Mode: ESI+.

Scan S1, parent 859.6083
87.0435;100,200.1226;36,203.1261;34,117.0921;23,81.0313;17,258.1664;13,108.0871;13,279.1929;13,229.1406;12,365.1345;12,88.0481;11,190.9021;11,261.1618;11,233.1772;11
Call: By mass alone: 87.0435 C4H7O2+. It comes off at 9.4 min.

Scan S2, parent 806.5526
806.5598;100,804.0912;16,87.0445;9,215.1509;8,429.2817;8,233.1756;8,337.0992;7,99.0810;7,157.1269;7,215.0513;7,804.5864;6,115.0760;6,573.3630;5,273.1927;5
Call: By mass alone: 115.0760 C6H11O2+, 99.0810 C6H11O+, 87.0445 C4H7O2+. It comes off at 9.4 min.

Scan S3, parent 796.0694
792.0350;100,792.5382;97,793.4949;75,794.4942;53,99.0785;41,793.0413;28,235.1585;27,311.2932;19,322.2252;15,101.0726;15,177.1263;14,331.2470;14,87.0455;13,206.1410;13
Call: Unassigned. It comes off at 9.4 min.

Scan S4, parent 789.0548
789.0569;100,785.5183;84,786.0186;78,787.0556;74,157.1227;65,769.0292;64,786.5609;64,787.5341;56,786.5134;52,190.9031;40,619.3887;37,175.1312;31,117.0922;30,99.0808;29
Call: By mass alone: 157.1227 C9H17O2+, 99.0808 C6H11O+. It comes off at 9.4 min.

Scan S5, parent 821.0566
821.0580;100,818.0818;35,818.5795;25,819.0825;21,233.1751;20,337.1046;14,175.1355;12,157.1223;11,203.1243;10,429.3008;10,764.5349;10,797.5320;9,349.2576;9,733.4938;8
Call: By mass alone: 157.1223 C9H17O2+. It comes off at 9.6 min.

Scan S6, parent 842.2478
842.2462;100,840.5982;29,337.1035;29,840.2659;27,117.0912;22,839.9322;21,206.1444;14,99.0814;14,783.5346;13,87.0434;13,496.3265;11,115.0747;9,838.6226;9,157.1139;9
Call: By mass alone: 117.0912 C6H13O2+, 87.0434 C4H7O2+. It comes off at 9.8 min.

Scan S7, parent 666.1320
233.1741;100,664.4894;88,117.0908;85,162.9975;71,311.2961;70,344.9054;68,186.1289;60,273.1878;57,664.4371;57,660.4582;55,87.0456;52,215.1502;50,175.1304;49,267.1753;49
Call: Ion formula probably C21H30N7O14P2+. It comes off at 9.9 min.

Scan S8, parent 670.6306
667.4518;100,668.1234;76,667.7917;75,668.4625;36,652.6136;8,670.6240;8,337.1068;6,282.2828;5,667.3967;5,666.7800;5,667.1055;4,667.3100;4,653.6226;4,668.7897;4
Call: Ion formula probably C41H84NO5+. Much of the strong signal is not assigned to this ion. It comes off at 9.9 min.

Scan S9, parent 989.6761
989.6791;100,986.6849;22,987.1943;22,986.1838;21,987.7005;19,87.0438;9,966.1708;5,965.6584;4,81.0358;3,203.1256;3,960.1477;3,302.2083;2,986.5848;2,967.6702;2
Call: By mass alone: 87.0438 C4H7O2+. It comes off at 10.0 min.

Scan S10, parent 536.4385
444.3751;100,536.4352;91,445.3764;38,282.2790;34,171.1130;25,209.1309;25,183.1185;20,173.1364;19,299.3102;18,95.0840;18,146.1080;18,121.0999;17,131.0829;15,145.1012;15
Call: By mass alone: 145.1012 C11H13+. It comes off at 10.0 min.

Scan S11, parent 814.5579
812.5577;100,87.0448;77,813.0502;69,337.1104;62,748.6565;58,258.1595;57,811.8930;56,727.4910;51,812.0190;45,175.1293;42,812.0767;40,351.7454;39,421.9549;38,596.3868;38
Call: Ion formula probably C42H82NNaO10P+. It comes off at 10.1 min.

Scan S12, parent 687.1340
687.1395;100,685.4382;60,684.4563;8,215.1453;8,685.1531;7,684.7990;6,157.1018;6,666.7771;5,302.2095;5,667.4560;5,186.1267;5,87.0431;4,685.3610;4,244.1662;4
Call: By mass alone: 157.1018 C12H13+, 87.0431 C4H7O2+. It comes off at 10.1 min.

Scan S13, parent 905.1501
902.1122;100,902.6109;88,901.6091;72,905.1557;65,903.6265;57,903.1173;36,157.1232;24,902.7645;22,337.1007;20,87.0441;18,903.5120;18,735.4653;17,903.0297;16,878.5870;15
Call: By mass alone: 87.0441 C4H7O2+. It comes off at 10.2 min.

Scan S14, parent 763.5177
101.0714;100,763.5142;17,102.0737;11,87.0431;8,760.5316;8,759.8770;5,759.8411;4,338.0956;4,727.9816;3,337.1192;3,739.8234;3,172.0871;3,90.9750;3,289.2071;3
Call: By mass alone: 101.0714 C4H9N2O+, 87.0431 C4H7O2+. It comes off at 10.2 min.

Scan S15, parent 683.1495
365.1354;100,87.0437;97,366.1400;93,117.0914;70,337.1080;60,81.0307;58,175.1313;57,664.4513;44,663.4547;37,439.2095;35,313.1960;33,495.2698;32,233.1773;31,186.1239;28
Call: By mass alone: 117.0914 C6H13O2+, 87.0437 C4H7O2+. It comes off at 10.2 min.

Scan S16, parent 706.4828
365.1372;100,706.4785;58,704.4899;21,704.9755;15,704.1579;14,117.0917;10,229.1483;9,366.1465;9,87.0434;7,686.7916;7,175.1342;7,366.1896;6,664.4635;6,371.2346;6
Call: By mass alone: 117.0917 C6H13O2+, 87.0434 C4H7O2+. It comes off at 10.4 min.

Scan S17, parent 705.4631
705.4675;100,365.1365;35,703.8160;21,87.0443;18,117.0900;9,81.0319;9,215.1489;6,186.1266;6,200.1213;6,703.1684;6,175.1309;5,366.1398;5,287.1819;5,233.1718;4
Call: By mass alone: 87.0443 C4H7O2+. It comes off at 10.5 min.

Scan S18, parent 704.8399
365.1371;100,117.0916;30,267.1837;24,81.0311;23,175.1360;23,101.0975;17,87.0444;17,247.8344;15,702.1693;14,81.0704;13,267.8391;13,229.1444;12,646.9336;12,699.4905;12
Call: By mass alone: 117.0916 C6H13O2+, 87.0444 C4H7O2+, 81.0704 C6H9+. It comes off at 10.6 min.

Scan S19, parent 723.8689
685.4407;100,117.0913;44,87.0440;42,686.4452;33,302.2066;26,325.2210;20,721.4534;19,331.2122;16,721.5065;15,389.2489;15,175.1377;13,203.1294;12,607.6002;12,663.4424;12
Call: By mass alone: 117.0913 C6H13O2+, 87.0440 C4H7O2+. It comes off at 10.8 min.

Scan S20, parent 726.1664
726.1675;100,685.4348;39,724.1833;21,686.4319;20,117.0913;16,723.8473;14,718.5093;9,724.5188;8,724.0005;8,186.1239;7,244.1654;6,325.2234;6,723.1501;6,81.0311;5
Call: By mass alone: 117.0913 C6H13O2+. It comes off at 10.9 min.

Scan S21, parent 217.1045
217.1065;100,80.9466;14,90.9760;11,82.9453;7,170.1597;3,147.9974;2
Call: Reads as inorganic or metal-containing ion. Confidence 0.80. It comes off at 11.0 min.

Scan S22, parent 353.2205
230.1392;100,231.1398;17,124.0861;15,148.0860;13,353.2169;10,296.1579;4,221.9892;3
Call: By mass alone: 148.0860 C8H10N3+, 124.0861 C6H10N3+. It comes off at 11.1 min.

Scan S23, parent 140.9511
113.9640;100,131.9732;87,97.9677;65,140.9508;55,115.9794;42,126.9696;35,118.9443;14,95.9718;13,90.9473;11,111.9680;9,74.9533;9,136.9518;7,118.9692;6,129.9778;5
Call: Reads as inorganic or metal-containing ion. Confidence 0.80. It comes off at 11.2 min.

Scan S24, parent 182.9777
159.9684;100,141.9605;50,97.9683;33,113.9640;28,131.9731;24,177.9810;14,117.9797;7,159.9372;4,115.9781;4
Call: Reads as inorganic or metal-containing ion. Confidence 0.80. It comes off at 11.6 min.

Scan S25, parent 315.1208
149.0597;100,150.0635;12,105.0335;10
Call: [M+H]+ of C18H18O5; probably Diethylene glycol dibenzoate, O=C(OCCOCCOC(=O)c1ccccc1)c1ccccc1 or a near isomer. Confidence 0.89. It comes off at 12.6 min.
Chance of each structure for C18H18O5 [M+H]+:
Diethylene glycol dibenzoate, O=C(OCCOCCOC(=O)c1ccccc1)c1ccccc1 42%
not listed 58%

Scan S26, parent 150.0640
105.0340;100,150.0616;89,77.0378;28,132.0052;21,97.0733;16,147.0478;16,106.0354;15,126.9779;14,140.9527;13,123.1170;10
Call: By mass alone: 77.0378 C6H5+. It comes off at 12.8 min.

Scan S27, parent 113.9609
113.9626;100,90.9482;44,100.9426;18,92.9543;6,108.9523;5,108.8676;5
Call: Reads as inorganic or metal-containing ion. Confidence 0.80. It comes off at 12.9 min.

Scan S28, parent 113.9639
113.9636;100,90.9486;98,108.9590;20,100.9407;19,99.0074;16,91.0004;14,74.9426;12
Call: Reads as inorganic or metal-containing ion. Confidence 0.80. It comes off at 13.0 min.

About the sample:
Sample origin: Homo sapiens
Acquired on: maXis
Run details: material: feces
Study: Danone fermentation study
Accession: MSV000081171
